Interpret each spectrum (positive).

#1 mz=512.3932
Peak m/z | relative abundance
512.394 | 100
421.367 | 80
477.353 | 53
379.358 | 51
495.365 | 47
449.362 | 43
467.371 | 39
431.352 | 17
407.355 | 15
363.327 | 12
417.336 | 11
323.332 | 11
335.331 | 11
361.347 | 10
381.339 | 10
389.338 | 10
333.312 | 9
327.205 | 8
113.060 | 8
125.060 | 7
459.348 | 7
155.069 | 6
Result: C29H54NO6+; most likely C29H50O6 as [M+NH4]+. No structure assigned. Confidence 0.87. Retention time: 235 s.
Peak formulas, by exact mass: m/z 512.394 C29H54NO6+ (precursor); m/z 495.365 C29H51O6+ (loss of NH3); m/z 467.371 C28H51O5+ (loss of CH3NO); m/z 459.348 C29H47O4+ (loss of 2 H2O + NH3); m/z 449.362 C28H49O4+ (loss of CH5NO2); m/z 431.352 C28H47O3+ (loss of CH7NO3); m/z 421.367 C27H49O3+ (loss of C2H5NO3); m/z 417.336 C27H45O3+ (loss of C2H9NO3); m/z 379.358 C25H47O2+; m/z 363.327 C24H43O2+; m/z 361.347 C25H45O+; m/z 335.331 C23H43O+; m/z 327.205 C17H29NO5+•; m/z 323.332 C22H43O+; m/z 155.069 C8H11O3+; m/z 125.060 C7H9O2+; m/z 113.060 C6H9O2+

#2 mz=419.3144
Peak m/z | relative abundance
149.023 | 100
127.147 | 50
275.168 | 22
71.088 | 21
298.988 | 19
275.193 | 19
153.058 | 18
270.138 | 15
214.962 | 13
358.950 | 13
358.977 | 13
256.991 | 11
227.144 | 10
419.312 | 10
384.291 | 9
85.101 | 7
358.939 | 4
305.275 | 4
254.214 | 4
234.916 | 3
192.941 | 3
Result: C26H43O4+; most likely C26H42O4 as [M+H]+. No structure assigned. Retention time: 268 s.

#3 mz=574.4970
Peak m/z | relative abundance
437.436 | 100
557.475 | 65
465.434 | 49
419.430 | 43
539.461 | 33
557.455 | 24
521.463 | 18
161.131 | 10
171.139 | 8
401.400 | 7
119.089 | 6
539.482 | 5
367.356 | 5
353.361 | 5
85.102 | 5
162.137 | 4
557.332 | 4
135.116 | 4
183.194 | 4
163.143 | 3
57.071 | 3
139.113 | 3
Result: Mass differences fit NH3 to 557.475, H2O + NH3 to 539.461. By mass alone: 171.139 C10H19O2+. No formula scored well. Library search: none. Retention time: 248 s.

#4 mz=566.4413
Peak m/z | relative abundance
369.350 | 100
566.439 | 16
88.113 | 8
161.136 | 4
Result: [M+NH4]+ of C33H56O6; a weak lead is cholesteryl galactoside, CC(C)CCCC(C)C1CCC2C3CC=C4CC(OC5OC(CO)C(O)C(O)C5O)CCC4(C)C3CCC12C or something close to it. Likely class: Steroids and steroid derivatives. Confidence 0.66. Retention time: 250 s.
Peak formulas, by exact mass: m/z 566.439 C33H60NO6+ (precursor); m/z 369.350 C27H45+
Chance of each structure for C33H56O6 [M+NH4]+: cholesteryl galactoside, CC(C)CCCC(C)C1CCC2C3CC=C4CC(OC5OC(CO)C(O)C(O)C5O)CCC4(C)C3CCC12C (0.66); something else (0.34)

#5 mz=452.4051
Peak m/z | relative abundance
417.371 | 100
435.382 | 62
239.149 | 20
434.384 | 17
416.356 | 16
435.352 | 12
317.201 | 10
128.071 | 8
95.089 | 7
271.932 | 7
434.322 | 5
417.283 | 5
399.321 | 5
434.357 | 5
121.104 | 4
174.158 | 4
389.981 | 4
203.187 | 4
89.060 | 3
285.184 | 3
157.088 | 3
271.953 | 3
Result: Ion formula probably C28H54NO3+. A better scan would help confirm this. Confidence 0.66. Retention time: 243 s.
Peak formulas, by exact mass: m/z 435.382 C28H51O3+ (loss of NH3); m/z 417.371 C28H49O2+ (loss of H2O + NH3)
Chance of each structure for C28H50O3 [M+NH4]+: 15-(5-nonylfuran-2-yl)pentadecanoic acid, CCCCCCCCCc1ccc(CCCCCCCCCCCCCCC(=O)O)o1 (0.25); something else (0.75)

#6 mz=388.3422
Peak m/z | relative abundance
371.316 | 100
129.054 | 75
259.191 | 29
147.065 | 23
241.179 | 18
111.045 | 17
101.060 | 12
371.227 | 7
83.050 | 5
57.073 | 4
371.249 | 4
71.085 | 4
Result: [M+NH4]+ of C22H42O4; probably Di(2-ethylhexyl) adipate, CCCCC(CC)COC(=O)CCCCC(=O)OCC(CC)CCCC or a near isomer. Confidence 0.74. Retention time: 257 s.
Peak formulas, by exact mass: m/z 371.316 C22H43O4+ (loss of NH3); m/z 259.191 C14H27O4+; m/z 147.065 C6H11O4+; m/z 129.054 C6H9O3+; m/z 111.045 C6H7O2+; m/z 101.060 C5H9O2+
Chance of each structure for C22H42O4 [M+NH4]+: Di(2-ethylhexyl) adipate, CCCCC(CC)COC(=O)CCCCC(=O)OCC(CC)CCCC (0.45); Dioctyl adipate, CCCCCCCCOC(=O)CCCCC(=O)OCCCCCCCC (0.07); something else (0.48)

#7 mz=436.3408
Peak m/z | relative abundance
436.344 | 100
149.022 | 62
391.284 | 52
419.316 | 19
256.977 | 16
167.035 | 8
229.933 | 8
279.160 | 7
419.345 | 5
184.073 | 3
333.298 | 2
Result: Ion formula probably C26H46NO4+. A better scan would help confirm this. Retention time: 238 s.

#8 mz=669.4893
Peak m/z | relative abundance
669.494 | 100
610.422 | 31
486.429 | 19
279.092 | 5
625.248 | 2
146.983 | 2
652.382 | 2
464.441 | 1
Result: Tentatively the lipid SM 30:1;O2 (C35H71N2O6P, [M+Na]+). Confidence 0.52. Retention time: 261 s.
Peak formulas, by exact mass: m/z 669.494 C35H71N2NaO6P+ (precursor); m/z 610.422 C32H62NNaO6P+ (loss of C3H9N); m/z 146.983 C2H5NaO4P+

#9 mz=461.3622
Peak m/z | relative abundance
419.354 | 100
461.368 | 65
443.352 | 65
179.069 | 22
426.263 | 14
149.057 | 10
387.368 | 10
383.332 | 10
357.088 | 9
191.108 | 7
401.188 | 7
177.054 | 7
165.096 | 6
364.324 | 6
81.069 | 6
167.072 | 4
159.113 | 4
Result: Mass differences fit H2O to 443.352, C2H2O to 419.354. No formula scored well. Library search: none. Retention time: 265 s.

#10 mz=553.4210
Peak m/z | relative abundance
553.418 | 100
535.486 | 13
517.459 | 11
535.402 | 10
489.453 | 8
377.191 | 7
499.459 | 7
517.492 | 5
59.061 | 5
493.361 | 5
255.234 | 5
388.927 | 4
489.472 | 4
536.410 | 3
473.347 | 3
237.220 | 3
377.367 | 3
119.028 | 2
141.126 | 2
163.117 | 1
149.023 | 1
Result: Ion formula probably C31H57N2O6+. Another ion of the same compound would help confirm this. Retention time: 236 s.

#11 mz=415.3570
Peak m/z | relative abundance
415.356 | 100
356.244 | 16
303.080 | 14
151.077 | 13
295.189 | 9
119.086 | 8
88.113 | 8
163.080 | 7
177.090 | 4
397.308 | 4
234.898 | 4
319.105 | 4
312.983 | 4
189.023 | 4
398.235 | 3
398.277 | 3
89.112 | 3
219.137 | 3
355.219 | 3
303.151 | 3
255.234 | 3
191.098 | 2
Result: Ion formula probably C28H47O2+. Another ion of the same compound would help confirm this. Retention time: 268 s.

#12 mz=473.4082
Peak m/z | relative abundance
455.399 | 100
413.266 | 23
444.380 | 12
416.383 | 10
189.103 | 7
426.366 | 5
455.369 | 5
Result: Ion formula C30H53N2O2+; adduct and structure open. A better scan would help confirm this. Confidence 0.96. Retention time: 260 s.
Peak formulas, by exact mass: m/z 455.399 C30H51N2O+ (loss of H2O); m/z 189.103 C11H13N2O+

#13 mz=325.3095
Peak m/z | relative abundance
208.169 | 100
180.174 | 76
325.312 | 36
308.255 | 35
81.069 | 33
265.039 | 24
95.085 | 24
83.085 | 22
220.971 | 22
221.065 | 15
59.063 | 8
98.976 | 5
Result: Ion formula probably C21H41O2+. Another ion of the same compound would help confirm this. Retention time: 247 s.

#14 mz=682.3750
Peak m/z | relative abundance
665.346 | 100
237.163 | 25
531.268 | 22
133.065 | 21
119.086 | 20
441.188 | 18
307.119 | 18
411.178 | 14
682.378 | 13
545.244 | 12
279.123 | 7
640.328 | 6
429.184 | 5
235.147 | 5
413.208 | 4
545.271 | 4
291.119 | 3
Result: By mass alone: 119.086 C9H11+. No formula scored well. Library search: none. Retention time: 259 s.

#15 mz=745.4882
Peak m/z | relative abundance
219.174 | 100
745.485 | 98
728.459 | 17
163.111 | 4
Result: [M+NH4]+ of C44H61N3O6; best candidate, uncertain: CC(C)(C)c1cc(Cn2c(=O)n(Cc3cc(C(C)(C)C)c(O)c(C(C)(C)C)c3)c(=O)n(Cc3cc(C(C)(C)C)c(O)c(C(C)(C)C)c3)c2=O)ccc1O. Likely class: Benzene and substituted derivatives. Confidence 0.67. Retention time: 259 s.
Peak formulas, by exact mass: m/z 745.485 C44H65N4O6+ (precursor); m/z 728.459 C44H62N3O6+ (loss of NH3); m/z 219.174 C15H23O+; m/z 163.111 C11H15O+
Chance of each structure for C44H61N3O6 [M+NH4]+: CC(C)(C)c1cc(Cn2c(=O)n(Cc3cc(C(C)(C)C)c(O)c(C(C)(C)C)c3)c(=O)n(Cc3cc(C(C)(C)C)c(O)c(C(C)(C)C)c3)c2=O)ccc1O (0.67); something else (0.33)

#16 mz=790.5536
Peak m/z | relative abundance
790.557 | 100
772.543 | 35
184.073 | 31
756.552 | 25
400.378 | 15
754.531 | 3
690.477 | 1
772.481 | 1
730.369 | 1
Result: Ion formula probably C42H81NO10P+. Confidence 0.69. Retention time: 264 s.
Peak formulas, by exact mass: m/z 790.557 C42H81NO10P+ (precursor); m/z 772.543 C42H79NO9P+ (loss of H2O); m/z 400.378 C24H50NO3+; m/z 184.073 C5H15NO4P+

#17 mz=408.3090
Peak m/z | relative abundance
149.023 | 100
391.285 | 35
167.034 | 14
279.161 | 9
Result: C24H42NO4+; most likely C24H38O4 as [M+NH4]+. No structure assigned. Likely class: Benzene and substituted derivatives. Confidence 0.87. Retention time: 248 s.
Peak formulas, by exact mass: m/z 391.285 C24H39O4+ (loss of NH3); m/z 279.161 C16H23O4+; m/z 167.034 C8H7O4+; m/z 149.023 C8H5O3+
Chance of each structure for C24H38O4 [M+NH4]+: Bis(2-ethylhexyl) terephthalate, CCCCC(CC)COC(=O)c1ccc(C(=O)OCC(CC)CCCC)cc1 (0.30); bis(2-ethylhexyl) benzene-1,3-dicarboxylate, CCCCC(CC)COC(=O)c1cccc(C(=O)OCC(CC)CCCC)c1 (0.09); dioctyl benzene-1,4-dicarboxylate, CCCCCCCCOC(=O)c1ccc(C(=O)OCCCCCCCC)cc1 (0.06); bis(6-methylheptyl) benzene-1,3-dicarboxylate, CC(C)CCCCCOC(=O)c1cccc(C(=O)OCCCCCC(C)C)c1 (0.04); dioctyl benzene-1,3-dicarboxylate, CCCCCCCCOC(=O)c1cccc(C(=O)OCCCCCCCC)c1 (0.04); something else (0.47)

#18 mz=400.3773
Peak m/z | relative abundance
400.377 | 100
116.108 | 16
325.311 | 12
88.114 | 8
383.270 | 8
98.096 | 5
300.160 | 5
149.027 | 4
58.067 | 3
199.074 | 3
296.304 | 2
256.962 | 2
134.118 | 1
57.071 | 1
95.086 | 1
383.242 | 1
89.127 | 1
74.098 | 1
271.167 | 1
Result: C24H50NO3+; most likely C24H49NO3 as [M+H]+. No structure assigned. Retention time: 265 s.

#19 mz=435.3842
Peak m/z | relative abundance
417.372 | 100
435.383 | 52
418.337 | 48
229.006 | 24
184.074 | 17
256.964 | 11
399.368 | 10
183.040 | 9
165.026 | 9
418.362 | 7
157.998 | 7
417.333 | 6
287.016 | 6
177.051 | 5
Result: Ion formula probably C28H51O3+. A better scan would help confirm this. Retention time: 242 s.

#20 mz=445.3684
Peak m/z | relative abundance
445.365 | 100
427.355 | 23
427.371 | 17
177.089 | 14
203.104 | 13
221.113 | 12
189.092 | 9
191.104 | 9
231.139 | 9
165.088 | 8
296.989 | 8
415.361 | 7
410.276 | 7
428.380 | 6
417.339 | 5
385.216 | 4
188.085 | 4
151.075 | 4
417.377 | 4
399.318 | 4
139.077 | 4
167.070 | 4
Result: Ion formula probably C29H49O3+. A better scan would help confirm this. Retention time: 271 s.

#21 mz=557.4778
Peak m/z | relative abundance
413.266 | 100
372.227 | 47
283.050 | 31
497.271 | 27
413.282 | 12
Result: Ion formula probably C33H65O6+. A better scan would help confirm this. Retention time: 248 s.

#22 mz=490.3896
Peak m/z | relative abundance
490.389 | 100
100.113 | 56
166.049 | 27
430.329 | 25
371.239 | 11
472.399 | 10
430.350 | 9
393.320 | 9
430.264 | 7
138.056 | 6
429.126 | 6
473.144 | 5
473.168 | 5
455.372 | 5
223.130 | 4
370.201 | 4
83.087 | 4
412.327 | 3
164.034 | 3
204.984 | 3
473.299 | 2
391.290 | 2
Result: C30H52NO4+; most likely C30H51NO4 as [M+H]+. No structure assigned. A better scan would help confirm this. Confidence 0.88. Retention time: 240 s.
Peak formulas, by exact mass: m/z 490.389 C30H52NO4+ (precursor); m/z 430.329 C27H44NO3+ (loss of C3H8O); m/z 166.049 C8H8NO3+; m/z 164.034 C8H6NO3+; m/z 138.056 C7H8NO2+; m/z 100.113 C6H14N+; m/z 83.087 C6H11+

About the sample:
Sample origin: Homo sapiens
Run details: clinical group: metabolic syndrome; time: visit 4; material: plasma
Title: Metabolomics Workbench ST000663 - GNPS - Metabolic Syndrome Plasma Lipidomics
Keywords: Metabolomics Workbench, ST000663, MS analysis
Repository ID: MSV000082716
